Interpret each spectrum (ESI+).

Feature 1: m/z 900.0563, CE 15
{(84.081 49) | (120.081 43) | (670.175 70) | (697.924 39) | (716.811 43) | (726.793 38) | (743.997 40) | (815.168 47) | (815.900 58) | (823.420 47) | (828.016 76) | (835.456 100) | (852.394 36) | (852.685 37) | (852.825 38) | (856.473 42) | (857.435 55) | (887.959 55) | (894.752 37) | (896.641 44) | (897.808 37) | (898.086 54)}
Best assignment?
Unassigned. The spectrum may be mixed. tR 502 s.

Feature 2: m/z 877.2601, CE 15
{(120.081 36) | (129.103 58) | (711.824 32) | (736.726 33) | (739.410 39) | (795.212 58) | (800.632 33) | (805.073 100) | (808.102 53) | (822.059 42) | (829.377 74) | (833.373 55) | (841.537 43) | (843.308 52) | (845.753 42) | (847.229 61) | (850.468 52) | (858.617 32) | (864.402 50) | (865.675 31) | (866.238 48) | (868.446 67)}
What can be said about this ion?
Unknown. The spectrum may be mixed. tR 503 s.

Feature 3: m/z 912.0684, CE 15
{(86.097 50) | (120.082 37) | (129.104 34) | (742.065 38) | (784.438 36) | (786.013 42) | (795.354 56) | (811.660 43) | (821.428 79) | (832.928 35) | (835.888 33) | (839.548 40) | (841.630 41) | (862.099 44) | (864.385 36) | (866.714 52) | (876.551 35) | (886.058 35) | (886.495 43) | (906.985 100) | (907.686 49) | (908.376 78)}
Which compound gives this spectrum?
Not annotated. The spectrum may be mixed. tR 504 s.

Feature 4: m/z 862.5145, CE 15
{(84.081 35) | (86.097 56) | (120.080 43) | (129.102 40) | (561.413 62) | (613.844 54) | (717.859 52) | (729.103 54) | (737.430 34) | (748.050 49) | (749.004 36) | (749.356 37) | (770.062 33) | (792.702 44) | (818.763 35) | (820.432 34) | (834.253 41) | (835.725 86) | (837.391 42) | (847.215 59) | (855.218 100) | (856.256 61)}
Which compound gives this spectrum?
Not annotated. The spectrum may be mixed. tR 508 s.

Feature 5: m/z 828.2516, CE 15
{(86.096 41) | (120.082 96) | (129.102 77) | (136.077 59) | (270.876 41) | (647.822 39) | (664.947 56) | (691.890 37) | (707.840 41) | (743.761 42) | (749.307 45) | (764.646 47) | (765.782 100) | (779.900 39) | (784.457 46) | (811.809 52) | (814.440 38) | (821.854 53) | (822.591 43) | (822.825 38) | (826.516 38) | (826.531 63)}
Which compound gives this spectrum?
No confident match or formula. The spectrum may be mixed. tR 514 s.

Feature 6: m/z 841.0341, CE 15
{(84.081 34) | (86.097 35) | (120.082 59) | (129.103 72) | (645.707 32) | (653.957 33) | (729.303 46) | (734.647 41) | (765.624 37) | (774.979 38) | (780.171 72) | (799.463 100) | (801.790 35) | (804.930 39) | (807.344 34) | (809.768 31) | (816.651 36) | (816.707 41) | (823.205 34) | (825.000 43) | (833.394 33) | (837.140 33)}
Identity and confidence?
Unassigned. The spectrum may be mixed. tR 516 s.

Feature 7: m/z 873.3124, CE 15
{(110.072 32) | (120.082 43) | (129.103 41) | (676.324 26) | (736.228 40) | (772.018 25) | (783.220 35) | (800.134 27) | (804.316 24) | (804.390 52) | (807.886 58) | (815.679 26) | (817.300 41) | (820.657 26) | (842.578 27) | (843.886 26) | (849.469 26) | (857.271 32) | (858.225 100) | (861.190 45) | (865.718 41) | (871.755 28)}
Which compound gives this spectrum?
Not annotated. The spectrum may be mixed. tR 516 s.

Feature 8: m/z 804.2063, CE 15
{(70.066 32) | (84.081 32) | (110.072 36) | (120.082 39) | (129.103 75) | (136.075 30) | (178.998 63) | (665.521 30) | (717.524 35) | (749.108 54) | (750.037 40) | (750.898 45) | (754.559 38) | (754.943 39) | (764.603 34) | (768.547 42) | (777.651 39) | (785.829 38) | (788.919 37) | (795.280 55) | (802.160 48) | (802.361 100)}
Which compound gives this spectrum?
Not annotated. The spectrum may be mixed. tR 517 s.

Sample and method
MS platform: Waters SYNAPT G2-S
